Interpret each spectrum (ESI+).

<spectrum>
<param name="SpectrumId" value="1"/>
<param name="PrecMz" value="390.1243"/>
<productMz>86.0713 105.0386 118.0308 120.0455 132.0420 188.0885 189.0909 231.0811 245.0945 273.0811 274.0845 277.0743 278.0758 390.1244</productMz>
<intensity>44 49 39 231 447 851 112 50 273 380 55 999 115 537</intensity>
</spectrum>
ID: Candidate ion formulas, none certain: C19H18F2N3O4+ 0.26. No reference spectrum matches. RT = 186 s

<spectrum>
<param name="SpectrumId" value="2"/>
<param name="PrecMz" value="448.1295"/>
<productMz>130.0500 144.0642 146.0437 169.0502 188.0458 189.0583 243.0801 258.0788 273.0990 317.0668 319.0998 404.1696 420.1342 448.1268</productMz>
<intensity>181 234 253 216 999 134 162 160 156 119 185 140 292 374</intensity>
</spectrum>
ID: Neutral losses: CO to 420.1342. No confident formula. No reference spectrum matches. RT = 209 s

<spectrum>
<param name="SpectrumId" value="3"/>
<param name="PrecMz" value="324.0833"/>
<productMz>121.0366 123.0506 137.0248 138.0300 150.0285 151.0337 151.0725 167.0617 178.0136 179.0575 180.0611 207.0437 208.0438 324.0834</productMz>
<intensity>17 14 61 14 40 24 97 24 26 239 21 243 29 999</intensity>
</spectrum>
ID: No confident formula. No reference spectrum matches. RT = 180 s

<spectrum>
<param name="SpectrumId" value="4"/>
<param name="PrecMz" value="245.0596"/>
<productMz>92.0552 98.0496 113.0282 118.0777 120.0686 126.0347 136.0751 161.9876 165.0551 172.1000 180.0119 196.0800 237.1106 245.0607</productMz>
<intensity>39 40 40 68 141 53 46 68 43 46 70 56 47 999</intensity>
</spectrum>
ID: Candidate ion formulas, none certain: C9H13N2O4S+ 0.13. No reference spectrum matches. RT = 215 s

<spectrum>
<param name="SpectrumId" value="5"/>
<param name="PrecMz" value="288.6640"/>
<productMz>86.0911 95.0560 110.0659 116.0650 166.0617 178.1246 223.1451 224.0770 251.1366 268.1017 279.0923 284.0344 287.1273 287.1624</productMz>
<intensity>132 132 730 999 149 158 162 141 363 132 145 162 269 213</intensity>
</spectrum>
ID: No confident formula. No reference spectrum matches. RT = 219 s

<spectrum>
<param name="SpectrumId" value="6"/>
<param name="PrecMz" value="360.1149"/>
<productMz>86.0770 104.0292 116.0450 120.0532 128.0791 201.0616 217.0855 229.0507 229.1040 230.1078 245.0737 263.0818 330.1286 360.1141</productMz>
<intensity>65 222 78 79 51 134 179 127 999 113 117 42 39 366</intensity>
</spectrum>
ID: No confident formula. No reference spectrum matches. RT = 143 s

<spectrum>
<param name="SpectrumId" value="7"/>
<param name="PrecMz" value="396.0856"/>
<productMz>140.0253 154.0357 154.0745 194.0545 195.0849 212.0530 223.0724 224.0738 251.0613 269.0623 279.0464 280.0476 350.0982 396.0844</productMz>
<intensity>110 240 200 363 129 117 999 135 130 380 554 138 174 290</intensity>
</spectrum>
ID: Candidate ion formulas, none certain: C16H18N3O7S+ 0.49. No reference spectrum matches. RT = 182 s

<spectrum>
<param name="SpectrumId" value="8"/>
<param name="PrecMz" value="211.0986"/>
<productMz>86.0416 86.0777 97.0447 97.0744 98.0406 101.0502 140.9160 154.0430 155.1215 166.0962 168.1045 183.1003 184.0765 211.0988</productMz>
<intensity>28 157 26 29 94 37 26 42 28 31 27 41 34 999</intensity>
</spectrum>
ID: No confident formula. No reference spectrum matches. RT = 197 s

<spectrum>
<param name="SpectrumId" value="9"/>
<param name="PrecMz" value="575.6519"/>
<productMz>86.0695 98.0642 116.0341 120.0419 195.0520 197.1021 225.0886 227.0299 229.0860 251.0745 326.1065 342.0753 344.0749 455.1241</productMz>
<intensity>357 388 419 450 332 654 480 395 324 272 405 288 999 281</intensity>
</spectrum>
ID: Fragments with one fitting formula: 86.0695 C3H8N3+. No confident formula. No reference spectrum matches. RT = 184 s

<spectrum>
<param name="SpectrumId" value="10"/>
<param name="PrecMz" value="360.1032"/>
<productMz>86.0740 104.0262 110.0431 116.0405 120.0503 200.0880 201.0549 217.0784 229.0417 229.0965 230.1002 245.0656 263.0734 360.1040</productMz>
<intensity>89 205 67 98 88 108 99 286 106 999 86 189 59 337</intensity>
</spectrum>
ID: Candidate ion formulas, none certain: C17H18N3O4S+ 0.12. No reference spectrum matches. RT = 144 s

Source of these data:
Study organism: Escherichia coli
Mass spectrometer: maXis 4G
Sample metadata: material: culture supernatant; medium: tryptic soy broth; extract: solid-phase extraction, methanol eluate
Study: AMG Bloom Attack
